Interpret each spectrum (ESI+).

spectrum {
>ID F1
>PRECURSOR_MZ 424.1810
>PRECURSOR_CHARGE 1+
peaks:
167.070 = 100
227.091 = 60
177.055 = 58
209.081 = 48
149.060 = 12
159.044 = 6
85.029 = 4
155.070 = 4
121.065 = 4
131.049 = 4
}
[M+NH4]+ of C17H26O11; a weak lead is COc1cc(C(O)C(CO)OC2OC(CO)C(O)C(O)C2O)cc(OC)c1O or something close to it. It comes off at 60 s.
Annotated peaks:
- m/z 85.029 C4H5O2+
- m/z 149.060 C9H9O2+
- m/z 159.044 C10H7O2+
- m/z 167.070 C9H11O3+
- m/z 177.055 C10H9O3+
- m/z 209.081 C11H13O4+
- m/z 227.091 C11H15O5+ (C6H15NO6 lost)
Chance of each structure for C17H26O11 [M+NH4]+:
- COc1cc(C(O)C(O)CO)cc(OC)c1OC1OC(CO)C(O)C(O)C1O: 0.15
- COc1cc(C(O)C(CO)OC2OC(CO)C(O)C(O)C2O)cc(OC)c1O: 0.13
- COc1cc(C(OC2OC(CO)C(O)C(O)C2O)C(O)CO)cc(OC)c1O: 0.12
- COc1cc(C(O)C(O)COC2OC(CO)C(O)C(O)C2O)cc(OC)c1O: 0.03
- other: 0.57

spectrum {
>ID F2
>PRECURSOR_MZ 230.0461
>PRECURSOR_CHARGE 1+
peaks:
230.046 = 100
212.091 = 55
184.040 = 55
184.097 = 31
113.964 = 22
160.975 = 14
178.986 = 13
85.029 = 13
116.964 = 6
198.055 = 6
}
Probably not a sample metabolite as such: iron adduct ion, FeC6H14N4O2+. It comes off at 60 s.

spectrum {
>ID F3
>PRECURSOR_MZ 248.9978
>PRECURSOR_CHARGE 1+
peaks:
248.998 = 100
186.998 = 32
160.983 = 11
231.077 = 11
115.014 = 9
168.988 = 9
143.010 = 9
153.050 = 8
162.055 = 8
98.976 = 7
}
Reads as inorganic or metal-containing ion. A better scan would help confirm this. It comes off at 61 s.

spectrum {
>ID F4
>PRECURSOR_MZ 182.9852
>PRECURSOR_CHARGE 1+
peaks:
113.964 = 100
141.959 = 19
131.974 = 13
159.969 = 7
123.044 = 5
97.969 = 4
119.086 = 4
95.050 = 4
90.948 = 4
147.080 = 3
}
Reads as inorganic or metal-containing ion. It comes off at 65 s.

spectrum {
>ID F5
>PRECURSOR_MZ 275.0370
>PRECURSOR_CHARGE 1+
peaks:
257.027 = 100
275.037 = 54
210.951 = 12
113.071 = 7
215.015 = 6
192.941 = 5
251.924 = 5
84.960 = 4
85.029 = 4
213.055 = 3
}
Ion C8H12NaO9+, likely [M+Na]+ of C8H12O9; structure open. It comes off at 66 s.
Annotated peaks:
- m/z 257.027 C8H10NaO8+ (H2O lost)
- m/z 275.037 C8H12NaO9+ precursor

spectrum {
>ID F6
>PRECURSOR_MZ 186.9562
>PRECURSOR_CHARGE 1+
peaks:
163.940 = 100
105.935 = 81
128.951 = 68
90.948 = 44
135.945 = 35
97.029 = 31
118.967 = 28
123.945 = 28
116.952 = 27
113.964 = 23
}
Reads as inorganic or metal-containing ion. It comes off at 66 s.

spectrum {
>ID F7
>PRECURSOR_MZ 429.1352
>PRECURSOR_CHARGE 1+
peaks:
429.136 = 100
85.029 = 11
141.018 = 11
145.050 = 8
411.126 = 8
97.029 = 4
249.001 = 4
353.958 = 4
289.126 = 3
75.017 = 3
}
Ion formula probably C17H26NaO11+. This ion alone may not settle the call. It comes off at 67 s.
Annotated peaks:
- m/z 85.029 C4H5O2+
- m/z 97.029 C5H5O2+
- m/z 141.018 C6H5O4+
- m/z 145.050 C6H9O4+
- m/z 289.126 C11H22NaO7+ (C6H4O4 lost)
- m/z 411.126 C17H24NaO10+ (H2O lost)
- m/z 429.136 C17H26NaO11+ precursor

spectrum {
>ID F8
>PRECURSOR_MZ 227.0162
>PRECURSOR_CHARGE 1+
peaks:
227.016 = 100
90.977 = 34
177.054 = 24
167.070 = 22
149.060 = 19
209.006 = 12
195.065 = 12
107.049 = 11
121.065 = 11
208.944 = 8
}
Ion formula probably C7H8NaO7+. It comes off at 68 s.

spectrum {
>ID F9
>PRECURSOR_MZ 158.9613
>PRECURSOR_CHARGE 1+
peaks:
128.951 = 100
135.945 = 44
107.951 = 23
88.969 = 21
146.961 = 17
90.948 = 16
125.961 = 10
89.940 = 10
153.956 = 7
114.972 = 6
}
Reads as inorganic or metal-containing ion. It comes off at 72 s.

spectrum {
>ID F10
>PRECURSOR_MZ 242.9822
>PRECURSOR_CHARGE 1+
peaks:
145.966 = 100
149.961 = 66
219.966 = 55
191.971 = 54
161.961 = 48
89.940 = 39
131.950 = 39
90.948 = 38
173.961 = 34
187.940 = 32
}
Reads as inorganic or metal-containing ion. It comes off at 73 s.

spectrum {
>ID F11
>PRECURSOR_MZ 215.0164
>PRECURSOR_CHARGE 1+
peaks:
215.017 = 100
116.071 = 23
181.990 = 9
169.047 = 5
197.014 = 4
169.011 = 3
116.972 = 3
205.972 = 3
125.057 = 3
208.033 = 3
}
Composition C6H8NaO7+; not identified further. A better scan would help confirm this. It comes off at 77 s.

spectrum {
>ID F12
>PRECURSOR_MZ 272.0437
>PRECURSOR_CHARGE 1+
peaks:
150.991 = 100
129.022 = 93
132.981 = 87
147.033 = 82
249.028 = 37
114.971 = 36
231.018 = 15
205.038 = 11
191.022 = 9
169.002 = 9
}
Probably not a sample metabolite as such: calcium adduct ion, CaC9H14NO6+. It comes off at 77 s.

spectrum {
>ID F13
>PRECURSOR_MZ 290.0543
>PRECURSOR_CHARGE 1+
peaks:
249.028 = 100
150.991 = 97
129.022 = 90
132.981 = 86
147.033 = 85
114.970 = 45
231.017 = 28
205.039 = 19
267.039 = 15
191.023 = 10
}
Probably not a sample metabolite as such: calcium adduct ion, CaC9H16NO7+. It comes off at 78 s.

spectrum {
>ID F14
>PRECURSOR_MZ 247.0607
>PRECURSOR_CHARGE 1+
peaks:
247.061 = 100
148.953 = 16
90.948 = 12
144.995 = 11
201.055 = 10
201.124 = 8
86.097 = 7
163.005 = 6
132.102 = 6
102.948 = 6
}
Mass differences fit CH2O2 to 201.055. By mass alone: 86.097 C5H12N+. Often a marker: 86.097 (leucine or isoleucine immonium); isomers are possible. It comes off at 78 s.

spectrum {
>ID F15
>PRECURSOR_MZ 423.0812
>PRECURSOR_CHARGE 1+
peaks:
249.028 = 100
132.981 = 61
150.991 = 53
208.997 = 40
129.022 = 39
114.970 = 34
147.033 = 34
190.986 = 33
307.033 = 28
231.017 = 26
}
Probably not a sample metabolite as such: calcium adduct ion, CaC14H23O12+. It comes off at 79 s.

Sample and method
Species: Stachytarpheta cayennensis
Instrument: Q Exactive
Preparation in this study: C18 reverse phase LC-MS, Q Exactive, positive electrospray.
Extract: methanol-water (4:1)
Method: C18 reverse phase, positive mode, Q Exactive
Material: plant
Latitude and longitude as deposited: 21.63 N, 158.04 W
Data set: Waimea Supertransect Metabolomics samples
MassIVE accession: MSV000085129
